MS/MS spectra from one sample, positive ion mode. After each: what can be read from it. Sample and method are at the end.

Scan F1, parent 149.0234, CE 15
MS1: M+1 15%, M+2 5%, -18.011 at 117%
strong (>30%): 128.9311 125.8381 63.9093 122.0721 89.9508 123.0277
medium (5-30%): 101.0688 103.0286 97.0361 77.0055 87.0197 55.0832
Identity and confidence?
Precursor loses C3H9N to 89.9508. RT = 1014 s

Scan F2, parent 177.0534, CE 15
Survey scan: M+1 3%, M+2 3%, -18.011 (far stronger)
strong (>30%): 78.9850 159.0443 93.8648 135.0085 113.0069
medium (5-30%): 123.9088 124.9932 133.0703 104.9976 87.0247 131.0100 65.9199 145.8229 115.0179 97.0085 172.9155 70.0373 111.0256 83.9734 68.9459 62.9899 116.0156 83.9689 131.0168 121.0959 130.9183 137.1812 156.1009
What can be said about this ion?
Precursor loses C2H6O to 131.0100. RT = 1021 s

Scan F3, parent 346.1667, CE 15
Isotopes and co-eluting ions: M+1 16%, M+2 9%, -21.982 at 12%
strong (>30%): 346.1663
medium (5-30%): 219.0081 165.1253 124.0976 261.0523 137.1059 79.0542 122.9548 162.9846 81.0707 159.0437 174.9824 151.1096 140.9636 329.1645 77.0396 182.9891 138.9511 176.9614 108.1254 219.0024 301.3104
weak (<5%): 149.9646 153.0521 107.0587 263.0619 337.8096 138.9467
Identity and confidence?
No annotation. RT = 1006 s

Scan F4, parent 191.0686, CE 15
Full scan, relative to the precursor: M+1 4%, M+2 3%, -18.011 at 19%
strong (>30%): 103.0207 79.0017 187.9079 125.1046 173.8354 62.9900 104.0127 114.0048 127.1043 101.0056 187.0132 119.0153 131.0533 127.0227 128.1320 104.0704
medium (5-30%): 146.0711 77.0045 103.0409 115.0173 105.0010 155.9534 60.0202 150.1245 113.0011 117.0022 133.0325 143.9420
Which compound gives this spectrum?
Unknown. RT = 1002 s

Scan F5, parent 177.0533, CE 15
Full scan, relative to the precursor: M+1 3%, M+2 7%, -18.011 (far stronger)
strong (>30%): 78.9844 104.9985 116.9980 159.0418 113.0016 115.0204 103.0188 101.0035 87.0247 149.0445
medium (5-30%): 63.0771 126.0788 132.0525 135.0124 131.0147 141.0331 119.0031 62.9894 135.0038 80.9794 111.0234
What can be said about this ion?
Precursor loses H2O to 159.0418, 2 H2O to 141.0331. RT = 1032 s

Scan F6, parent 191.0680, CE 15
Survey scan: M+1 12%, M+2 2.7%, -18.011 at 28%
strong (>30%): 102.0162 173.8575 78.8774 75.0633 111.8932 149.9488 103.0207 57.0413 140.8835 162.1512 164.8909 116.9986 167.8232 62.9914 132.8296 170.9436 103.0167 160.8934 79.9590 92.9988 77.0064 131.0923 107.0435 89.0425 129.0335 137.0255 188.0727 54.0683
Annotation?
Unassigned. RT = 1013 s

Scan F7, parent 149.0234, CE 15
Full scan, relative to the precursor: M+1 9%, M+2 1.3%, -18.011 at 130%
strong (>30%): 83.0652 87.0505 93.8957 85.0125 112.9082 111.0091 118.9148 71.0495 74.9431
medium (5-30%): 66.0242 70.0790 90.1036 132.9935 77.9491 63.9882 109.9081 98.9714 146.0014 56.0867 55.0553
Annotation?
No confident match or formula. RT = 1024 s

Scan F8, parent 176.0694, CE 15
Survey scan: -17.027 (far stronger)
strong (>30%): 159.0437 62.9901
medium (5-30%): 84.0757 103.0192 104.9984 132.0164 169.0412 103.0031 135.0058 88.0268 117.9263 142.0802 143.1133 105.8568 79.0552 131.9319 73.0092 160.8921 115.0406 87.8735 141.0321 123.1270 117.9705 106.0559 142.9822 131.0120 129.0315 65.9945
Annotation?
Precursor loses NH3 to 159.0437, H2S to 142.0802, H2O + NH3 to 141.0321, C2H7N to 131.0120. RT = 1036 s

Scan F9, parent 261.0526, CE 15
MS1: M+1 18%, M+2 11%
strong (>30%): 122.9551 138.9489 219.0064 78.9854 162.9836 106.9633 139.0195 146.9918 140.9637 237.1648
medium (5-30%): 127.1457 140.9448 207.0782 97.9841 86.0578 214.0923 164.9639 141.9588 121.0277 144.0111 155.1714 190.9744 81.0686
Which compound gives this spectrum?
Precursor loses C3H6 to 219.0064. RT = 1010 s

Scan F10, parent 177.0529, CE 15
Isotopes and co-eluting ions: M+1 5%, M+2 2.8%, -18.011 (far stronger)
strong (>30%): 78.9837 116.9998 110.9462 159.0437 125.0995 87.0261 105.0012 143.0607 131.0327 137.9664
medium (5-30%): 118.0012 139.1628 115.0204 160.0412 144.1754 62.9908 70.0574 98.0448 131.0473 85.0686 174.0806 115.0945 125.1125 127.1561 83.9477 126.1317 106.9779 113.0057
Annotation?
Precursor loses CH2O2 to 131.0473. RT = 1011 s

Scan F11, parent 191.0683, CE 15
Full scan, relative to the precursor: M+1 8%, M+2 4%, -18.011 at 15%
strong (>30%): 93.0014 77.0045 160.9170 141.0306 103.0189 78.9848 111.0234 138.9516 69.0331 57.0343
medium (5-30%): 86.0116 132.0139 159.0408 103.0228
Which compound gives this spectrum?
Precursor loses CH4O to 159.0408. RT = 1026 s

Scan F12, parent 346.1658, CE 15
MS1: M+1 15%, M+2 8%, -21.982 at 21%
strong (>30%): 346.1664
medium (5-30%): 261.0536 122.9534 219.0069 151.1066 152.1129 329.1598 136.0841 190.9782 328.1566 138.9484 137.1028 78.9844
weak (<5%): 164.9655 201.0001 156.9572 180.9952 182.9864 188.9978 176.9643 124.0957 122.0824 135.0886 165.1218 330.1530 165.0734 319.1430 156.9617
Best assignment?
Precursor loses H2O to 328.1566. RT = 1027 s

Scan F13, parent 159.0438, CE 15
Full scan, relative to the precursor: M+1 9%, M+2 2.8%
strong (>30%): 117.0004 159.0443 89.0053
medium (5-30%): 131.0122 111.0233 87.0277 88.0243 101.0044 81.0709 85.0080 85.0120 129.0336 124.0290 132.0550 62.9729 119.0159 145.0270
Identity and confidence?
Precursor loses C2H4 to 131.0122, CH2O to 129.0336. RT = 1012 s

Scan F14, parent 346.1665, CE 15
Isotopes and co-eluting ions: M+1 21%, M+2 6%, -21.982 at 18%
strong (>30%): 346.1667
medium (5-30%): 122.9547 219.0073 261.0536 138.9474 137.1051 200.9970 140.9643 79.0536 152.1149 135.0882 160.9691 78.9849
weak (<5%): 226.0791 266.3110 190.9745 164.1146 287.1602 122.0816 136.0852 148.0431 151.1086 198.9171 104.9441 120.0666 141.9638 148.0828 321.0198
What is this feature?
Unassigned. RT = 1017 s

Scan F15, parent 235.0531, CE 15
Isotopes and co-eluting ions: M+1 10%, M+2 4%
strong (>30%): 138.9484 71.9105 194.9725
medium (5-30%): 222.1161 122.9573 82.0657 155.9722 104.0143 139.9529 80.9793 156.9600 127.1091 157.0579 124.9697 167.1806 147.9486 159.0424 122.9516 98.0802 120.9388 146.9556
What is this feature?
No annotation. RT = 1002 s

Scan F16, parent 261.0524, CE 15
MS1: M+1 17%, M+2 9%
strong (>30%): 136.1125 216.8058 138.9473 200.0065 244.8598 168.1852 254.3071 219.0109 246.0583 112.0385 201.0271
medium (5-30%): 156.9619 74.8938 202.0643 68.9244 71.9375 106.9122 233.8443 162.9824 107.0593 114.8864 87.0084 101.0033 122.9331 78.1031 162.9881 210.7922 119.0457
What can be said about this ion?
Unknown. RT = 1019 s

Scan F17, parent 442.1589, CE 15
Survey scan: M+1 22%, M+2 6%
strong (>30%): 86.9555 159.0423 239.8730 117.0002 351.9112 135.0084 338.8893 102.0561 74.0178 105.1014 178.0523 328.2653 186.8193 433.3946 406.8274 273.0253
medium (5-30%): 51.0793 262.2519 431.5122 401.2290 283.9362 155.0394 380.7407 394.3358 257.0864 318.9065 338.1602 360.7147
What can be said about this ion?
Unknown. RT = 1032 s

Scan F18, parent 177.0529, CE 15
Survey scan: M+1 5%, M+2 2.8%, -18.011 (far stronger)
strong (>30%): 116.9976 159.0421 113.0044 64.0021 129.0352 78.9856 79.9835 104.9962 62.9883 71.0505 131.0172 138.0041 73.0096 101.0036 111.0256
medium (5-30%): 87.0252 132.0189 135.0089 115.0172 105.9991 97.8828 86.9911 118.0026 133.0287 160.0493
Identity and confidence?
Precursor loses H2O to 159.0421. RT = 1011 s

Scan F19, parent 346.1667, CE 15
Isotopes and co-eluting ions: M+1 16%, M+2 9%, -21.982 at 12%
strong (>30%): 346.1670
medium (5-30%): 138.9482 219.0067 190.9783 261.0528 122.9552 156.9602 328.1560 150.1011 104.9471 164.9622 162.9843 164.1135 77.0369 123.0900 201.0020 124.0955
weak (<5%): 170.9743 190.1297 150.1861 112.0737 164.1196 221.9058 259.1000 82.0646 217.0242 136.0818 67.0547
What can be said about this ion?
Precursor loses H2O to 328.1560. RT = 1007 s

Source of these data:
Mass spectrometer: Waters SYNAPT G2-S
